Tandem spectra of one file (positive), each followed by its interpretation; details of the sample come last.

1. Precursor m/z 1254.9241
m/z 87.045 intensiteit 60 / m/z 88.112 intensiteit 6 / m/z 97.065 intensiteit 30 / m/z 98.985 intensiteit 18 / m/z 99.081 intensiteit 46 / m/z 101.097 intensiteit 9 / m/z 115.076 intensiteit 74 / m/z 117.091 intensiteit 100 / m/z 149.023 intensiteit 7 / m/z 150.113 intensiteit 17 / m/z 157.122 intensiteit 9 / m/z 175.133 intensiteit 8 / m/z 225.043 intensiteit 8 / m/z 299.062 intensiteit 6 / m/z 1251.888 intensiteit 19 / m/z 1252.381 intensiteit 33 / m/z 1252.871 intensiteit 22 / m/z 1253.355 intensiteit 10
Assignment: Low-mass fragments fit 117.091 C6H13O2+, 115.076 C6H11O2+, 99.081 C6H11O+, 97.065 C6H9O+, 87.045 C4H7O2+. Formula: undetermined. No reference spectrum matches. Retention 84.4 min.

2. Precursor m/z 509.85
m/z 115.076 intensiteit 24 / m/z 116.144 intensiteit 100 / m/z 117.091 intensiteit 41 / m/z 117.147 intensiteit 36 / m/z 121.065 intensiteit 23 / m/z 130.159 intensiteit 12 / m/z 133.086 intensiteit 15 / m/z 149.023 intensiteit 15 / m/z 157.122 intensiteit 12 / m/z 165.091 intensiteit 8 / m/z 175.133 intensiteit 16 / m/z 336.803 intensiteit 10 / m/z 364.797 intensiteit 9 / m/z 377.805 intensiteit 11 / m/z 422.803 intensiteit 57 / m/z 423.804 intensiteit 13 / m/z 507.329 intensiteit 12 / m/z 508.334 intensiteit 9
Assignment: Low-mass fragments fit 121.065 C8H9O+, 117.091 C6H13O2+, 116.144 C7H18N+, 115.076 C6H11O2+. Formula: undetermined. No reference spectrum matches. Retention 84.4 min.

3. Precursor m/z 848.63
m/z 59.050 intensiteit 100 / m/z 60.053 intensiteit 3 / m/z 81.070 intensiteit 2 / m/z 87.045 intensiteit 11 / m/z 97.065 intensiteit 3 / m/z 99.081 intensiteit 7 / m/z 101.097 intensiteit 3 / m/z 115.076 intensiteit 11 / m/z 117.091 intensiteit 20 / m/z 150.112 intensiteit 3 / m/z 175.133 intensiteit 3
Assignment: Low-mass fragments fit 117.091 C6H13O2+, 115.076 C6H11O2+, 99.081 C6H11O+, 87.045 C4H7O2+, 59.050 C3H7O+. Formula: undetermined. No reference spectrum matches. Retention 84.4 min.

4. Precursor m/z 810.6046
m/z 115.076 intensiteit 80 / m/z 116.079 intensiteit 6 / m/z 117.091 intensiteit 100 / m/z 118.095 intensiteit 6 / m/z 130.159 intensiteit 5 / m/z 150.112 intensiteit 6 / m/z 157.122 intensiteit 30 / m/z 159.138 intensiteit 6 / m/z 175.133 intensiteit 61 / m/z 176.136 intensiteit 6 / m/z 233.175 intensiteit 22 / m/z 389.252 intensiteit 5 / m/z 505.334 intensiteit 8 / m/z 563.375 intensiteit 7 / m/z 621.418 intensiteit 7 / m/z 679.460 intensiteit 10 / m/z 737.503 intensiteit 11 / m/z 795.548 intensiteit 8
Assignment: Low-mass fragments fit 117.091 C6H13O2+, 115.076 C6H11O2+. Formula: undetermined. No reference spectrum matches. Retention 84.5 min.

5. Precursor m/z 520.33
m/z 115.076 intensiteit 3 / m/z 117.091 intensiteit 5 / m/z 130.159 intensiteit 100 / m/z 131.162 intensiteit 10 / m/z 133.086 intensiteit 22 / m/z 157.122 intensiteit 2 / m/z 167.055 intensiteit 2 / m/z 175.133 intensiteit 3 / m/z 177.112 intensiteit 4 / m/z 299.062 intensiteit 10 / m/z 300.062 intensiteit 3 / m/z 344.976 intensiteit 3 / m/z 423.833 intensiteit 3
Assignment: Low-mass fragments fit 130.159 C8H20N+, 117.091 C6H13O2+. Formula: undetermined. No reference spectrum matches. Retention 84.5 min.

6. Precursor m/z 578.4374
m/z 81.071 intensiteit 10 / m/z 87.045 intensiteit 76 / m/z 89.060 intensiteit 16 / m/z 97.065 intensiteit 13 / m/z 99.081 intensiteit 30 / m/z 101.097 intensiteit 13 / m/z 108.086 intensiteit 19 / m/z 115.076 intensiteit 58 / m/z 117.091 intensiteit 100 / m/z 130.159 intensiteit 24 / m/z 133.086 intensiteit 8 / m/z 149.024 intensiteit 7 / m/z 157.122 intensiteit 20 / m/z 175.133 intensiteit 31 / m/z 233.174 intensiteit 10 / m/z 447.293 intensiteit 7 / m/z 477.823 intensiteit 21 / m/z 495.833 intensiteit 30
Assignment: Low-mass fragments fit 130.159 C8H20N+, 117.091 C6H13O2+, 115.076 C6H11O2+, 99.081 C6H11O+, 87.045 C4H7O2+. Formula: undetermined. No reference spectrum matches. Retention 84.5 min.

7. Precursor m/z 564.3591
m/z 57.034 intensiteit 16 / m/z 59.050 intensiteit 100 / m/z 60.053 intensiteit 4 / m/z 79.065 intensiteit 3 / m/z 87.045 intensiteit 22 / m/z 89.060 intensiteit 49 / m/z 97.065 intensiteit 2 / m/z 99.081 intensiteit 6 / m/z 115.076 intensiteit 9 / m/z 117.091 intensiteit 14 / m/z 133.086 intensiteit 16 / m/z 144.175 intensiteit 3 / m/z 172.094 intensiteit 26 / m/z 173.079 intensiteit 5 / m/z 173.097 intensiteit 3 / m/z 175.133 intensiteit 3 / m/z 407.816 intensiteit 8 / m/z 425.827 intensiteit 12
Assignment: Low-mass fragments fit 117.091 C6H13O2+, 89.060 C4H9O2+, 87.045 C4H7O2+, 59.050 C3H7O+, 57.034 C3H5O+. Possible markers: 89.060 (polyethylene glycol unit). Formula: undetermined. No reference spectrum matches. Retention 84.6 min.

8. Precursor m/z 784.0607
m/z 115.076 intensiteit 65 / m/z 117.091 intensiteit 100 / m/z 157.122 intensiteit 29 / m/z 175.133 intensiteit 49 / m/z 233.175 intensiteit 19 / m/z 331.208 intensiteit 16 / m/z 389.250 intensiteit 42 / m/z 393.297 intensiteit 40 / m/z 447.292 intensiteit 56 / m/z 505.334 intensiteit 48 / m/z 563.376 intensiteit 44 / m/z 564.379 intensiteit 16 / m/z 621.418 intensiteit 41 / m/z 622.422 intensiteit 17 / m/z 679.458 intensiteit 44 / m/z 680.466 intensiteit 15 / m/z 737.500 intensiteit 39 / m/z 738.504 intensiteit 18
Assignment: Low-mass fragments fit 117.091 C6H13O2+, 115.076 C6H11O2+. Formula: undetermined. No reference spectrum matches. Retention 84.6 min.

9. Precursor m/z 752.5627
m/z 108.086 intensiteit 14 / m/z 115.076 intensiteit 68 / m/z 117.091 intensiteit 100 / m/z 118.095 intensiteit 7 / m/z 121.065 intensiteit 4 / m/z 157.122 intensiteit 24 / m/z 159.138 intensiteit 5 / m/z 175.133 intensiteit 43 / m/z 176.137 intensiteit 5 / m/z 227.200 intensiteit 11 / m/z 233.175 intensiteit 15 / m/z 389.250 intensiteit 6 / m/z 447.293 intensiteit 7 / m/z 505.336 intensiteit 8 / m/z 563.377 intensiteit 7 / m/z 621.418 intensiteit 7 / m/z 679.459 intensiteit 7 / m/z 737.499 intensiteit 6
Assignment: Low-mass fragments fit 117.091 C6H13O2+, 115.076 C6H11O2+. Formula: undetermined. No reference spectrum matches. Retention 84.6 min.

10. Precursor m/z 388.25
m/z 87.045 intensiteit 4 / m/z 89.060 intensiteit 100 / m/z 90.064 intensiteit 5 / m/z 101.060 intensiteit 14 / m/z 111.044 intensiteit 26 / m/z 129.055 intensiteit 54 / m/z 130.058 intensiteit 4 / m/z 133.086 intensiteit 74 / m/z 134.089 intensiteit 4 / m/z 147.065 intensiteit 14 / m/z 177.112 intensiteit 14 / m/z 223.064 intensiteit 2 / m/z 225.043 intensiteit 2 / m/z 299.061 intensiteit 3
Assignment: Low-mass fragments fit 111.044 C6H7O2+, 101.060 C5H9O2+, 89.060 C4H9O2+. Possible markers: 89.060 (polyethylene glycol unit). Formula: undetermined. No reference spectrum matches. Retention 84.7 min.

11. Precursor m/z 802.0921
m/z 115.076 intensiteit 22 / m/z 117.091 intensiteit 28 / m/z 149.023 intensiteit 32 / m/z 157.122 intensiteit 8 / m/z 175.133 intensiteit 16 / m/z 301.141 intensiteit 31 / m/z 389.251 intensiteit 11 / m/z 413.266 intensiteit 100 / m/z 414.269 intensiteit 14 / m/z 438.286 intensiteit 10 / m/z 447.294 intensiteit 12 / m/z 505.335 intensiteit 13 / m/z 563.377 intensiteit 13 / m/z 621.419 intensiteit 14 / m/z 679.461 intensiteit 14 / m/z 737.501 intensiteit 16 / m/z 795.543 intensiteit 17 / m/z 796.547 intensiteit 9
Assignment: Low-mass fragments fit 117.091 C6H13O2+, 115.076 C6H11O2+. Formula: undetermined. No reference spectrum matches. Retention 84.7 min.

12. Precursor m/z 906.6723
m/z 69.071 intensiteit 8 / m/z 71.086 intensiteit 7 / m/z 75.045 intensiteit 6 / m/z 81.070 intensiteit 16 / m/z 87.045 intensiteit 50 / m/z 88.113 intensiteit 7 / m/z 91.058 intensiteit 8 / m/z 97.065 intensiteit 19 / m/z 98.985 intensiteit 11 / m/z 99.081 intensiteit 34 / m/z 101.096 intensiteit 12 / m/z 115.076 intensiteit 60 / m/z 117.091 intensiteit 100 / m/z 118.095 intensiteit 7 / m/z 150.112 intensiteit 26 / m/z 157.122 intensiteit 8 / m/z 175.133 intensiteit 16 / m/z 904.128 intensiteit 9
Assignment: Low-mass fragments fit 117.091 C6H13O2+, 115.076 C6H11O2+, 99.081 C6H11O+, 97.065 C6H9O+, 87.045 C4H7O2+. Formula: undetermined. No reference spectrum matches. Retention 84.7 min.

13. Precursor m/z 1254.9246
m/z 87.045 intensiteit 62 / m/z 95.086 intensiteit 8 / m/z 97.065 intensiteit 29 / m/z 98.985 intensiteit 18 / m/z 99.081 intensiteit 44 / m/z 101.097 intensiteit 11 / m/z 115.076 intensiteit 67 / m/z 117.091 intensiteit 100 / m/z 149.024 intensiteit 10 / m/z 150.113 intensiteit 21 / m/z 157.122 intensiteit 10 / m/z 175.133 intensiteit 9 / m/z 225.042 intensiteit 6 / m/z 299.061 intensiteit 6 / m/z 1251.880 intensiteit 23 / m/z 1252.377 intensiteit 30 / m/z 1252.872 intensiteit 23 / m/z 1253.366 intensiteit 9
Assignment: Low-mass fragments fit 117.091 C6H13O2+, 115.076 C6H11O2+, 99.081 C6H11O+, 97.065 C6H9O+, 87.045 C4H7O2+. Formula: undetermined. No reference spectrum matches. Retention 84.8 min.

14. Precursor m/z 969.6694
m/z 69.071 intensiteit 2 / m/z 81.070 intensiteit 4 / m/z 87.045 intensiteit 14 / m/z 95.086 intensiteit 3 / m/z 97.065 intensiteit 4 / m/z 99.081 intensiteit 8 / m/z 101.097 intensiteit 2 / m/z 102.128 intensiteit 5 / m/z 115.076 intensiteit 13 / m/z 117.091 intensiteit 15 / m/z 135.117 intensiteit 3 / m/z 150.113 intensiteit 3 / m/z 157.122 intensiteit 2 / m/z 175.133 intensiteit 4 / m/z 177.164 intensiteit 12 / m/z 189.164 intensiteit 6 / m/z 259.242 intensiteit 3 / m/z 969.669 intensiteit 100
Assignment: Low-mass fragments fit 117.091 C6H13O2+, 115.076 C6H11O2+, 102.128 C6H16N+, 99.081 C6H11O+, 87.045 C4H7O2+. Formula: undetermined. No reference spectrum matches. Retention 84.8 min.

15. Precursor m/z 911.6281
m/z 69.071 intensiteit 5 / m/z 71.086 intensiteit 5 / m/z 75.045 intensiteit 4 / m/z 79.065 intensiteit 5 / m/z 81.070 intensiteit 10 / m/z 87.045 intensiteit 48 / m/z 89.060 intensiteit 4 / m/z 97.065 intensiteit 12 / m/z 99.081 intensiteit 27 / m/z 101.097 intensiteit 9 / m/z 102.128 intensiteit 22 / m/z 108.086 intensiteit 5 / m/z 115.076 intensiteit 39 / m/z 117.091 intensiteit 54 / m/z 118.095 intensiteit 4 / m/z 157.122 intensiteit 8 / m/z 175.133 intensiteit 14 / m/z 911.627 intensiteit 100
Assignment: Low-mass fragments fit 117.091 C6H13O2+, 115.076 C6H11O2+, 102.128 C6H16N+, 99.081 C6H11O+, 87.045 C4H7O2+. Formula: undetermined. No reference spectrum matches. Retention 84.8 min.

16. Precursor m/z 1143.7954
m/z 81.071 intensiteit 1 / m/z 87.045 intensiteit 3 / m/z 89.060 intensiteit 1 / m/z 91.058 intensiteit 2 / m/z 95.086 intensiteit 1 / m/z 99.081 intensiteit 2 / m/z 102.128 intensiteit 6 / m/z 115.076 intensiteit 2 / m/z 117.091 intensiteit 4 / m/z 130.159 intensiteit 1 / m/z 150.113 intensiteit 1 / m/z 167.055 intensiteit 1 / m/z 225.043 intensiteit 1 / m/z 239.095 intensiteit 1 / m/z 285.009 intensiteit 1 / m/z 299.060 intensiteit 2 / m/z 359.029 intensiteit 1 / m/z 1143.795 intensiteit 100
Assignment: Low-mass fragments fit 117.091 C6H13O2+, 115.076 C6H11O2+, 102.128 C6H16N+, 99.081 C6H11O+, 87.045 C4H7O2+. Formula: undetermined. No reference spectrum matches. Retention 84.8 min.

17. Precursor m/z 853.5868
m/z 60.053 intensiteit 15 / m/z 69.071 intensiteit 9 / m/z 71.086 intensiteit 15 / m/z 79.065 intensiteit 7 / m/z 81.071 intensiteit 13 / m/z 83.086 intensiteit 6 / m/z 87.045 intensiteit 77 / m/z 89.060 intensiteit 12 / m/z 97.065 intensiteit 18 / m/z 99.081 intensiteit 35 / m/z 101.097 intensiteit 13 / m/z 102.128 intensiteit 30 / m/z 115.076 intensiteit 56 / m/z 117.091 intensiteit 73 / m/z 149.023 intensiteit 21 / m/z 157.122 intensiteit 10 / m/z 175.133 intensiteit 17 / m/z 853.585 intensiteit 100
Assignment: Low-mass fragments fit 117.091 C6H13O2+, 115.076 C6H11O2+, 102.128 C6H16N+, 99.081 C6H11O+, 87.045 C4H7O2+. Formula: undetermined. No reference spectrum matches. Retention 84.8 min.

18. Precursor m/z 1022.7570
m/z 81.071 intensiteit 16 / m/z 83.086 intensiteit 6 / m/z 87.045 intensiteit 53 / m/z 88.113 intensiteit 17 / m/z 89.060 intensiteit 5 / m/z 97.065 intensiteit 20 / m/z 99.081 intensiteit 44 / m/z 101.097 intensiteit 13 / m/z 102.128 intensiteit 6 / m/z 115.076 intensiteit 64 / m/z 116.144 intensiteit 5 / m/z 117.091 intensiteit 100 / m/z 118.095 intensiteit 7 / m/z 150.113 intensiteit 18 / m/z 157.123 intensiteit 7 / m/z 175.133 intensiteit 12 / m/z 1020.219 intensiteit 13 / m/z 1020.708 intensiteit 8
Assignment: Low-mass fragments fit 117.091 C6H13O2+, 115.076 C6H11O2+, 99.081 C6H11O+, 97.065 C6H9O+, 87.045 C4H7O2+. Formula: undetermined. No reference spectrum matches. Retention 84.9 min.

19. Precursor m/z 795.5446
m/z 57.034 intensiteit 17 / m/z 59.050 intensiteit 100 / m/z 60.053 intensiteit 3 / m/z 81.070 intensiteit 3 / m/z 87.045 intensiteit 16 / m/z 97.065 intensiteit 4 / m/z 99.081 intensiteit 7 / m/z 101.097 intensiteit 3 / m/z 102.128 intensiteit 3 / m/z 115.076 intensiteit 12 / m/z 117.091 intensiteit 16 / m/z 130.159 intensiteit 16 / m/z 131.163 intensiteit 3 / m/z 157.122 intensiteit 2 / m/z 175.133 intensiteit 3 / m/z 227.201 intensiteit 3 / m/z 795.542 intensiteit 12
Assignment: Low-mass fragments fit 130.159 C8H20N+, 117.091 C6H13O2+, 115.076 C6H11O2+, 87.045 C4H7O2+, 59.050 C3H7O+. Formula: undetermined. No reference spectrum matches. Retention 84.9 min.

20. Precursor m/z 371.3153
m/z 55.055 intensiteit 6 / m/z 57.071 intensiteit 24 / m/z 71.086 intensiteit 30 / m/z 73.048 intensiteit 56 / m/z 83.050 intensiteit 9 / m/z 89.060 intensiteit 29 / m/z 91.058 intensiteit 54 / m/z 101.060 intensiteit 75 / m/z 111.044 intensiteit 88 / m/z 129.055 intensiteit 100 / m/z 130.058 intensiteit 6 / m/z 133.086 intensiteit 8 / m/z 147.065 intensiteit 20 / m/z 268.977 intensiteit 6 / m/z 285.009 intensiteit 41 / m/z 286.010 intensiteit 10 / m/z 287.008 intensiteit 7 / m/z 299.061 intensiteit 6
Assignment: Low-mass fragments fit 129.055 C6H9O3+, 111.044 C6H7O2+, 101.060 C5H9O2+, 89.060 C4H9O2+, 71.086 C5H11+. Possible markers: 89.060 (polyethylene glycol unit). Formula: undetermined. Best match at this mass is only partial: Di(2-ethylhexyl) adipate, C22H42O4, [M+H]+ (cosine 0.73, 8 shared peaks). Retention 85.0 min.

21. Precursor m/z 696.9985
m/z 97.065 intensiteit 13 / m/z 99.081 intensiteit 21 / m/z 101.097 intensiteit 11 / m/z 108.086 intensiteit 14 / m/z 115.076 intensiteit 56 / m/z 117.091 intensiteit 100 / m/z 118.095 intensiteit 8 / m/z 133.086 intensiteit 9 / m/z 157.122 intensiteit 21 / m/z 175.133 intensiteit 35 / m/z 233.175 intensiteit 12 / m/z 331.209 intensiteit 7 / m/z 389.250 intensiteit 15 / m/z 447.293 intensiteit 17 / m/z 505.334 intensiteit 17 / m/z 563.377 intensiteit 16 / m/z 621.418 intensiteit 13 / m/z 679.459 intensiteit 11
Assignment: Low-mass fragments fit 117.091 C6H13O2+, 115.076 C6H11O2+, 101.097 C6H13O+, 99.081 C6H11O+, 97.065 C6H9O+. Formula: undetermined. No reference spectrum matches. Retention 85.0 min.

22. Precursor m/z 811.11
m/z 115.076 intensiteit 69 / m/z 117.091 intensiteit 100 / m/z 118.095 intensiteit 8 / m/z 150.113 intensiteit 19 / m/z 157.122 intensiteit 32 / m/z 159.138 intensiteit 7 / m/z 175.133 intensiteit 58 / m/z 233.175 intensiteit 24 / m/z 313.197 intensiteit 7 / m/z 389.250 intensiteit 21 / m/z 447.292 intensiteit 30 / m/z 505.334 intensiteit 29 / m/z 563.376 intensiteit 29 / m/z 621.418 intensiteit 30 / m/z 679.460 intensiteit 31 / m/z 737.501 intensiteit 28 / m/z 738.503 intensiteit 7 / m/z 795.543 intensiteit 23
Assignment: Low-mass fragments fit 117.091 C6H13O2+, 115.076 C6H11O2+. Formula: undetermined. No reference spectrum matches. Retention 85.0 min.

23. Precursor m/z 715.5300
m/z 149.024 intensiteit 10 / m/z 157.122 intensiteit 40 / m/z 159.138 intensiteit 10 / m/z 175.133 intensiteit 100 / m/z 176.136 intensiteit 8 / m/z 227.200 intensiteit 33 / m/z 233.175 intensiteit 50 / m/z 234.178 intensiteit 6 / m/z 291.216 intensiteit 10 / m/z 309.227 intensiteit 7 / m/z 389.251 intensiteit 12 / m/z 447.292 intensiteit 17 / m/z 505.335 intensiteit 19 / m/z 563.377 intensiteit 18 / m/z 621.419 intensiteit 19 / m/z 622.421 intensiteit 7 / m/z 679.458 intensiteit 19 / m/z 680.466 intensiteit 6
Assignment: Low-mass fragments fit 159.138 C9H19O2+. Formula: undetermined. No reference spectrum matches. Retention 85.0 min.

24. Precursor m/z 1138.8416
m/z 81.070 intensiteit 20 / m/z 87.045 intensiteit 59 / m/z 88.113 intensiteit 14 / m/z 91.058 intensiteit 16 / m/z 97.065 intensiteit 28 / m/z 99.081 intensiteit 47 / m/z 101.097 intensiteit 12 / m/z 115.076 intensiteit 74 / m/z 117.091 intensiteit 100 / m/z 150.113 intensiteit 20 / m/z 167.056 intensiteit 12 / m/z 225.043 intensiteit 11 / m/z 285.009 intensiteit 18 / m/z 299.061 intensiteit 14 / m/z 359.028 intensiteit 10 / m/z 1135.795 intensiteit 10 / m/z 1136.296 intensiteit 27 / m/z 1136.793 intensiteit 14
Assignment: Low-mass fragments fit 117.091 C6H13O2+, 115.076 C6H11O2+, 99.081 C6H11O+, 97.065 C6H9O+, 87.045 C4H7O2+. Formula: undetermined. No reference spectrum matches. Retention 85.0 min.

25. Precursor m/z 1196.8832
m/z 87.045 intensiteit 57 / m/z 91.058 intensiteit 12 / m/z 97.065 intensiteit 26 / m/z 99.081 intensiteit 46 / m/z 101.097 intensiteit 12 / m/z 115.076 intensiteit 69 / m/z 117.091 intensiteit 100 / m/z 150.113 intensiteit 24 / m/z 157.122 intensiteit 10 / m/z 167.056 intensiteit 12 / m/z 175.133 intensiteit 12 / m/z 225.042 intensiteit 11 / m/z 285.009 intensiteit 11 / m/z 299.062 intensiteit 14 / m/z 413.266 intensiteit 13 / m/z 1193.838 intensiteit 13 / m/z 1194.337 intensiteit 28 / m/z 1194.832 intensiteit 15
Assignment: Low-mass fragments fit 117.091 C6H13O2+, 115.076 C6H11O2+, 99.081 C6H11O+, 97.065 C6H9O+, 87.045 C4H7O2+. Formula: undetermined. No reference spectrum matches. Retention 85.0 min.

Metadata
Sample origin: Theonella swinhoei
Mass spectrometer: Q Exactive
Material: whole sponge
Strain: yellow chemotype
Dataset: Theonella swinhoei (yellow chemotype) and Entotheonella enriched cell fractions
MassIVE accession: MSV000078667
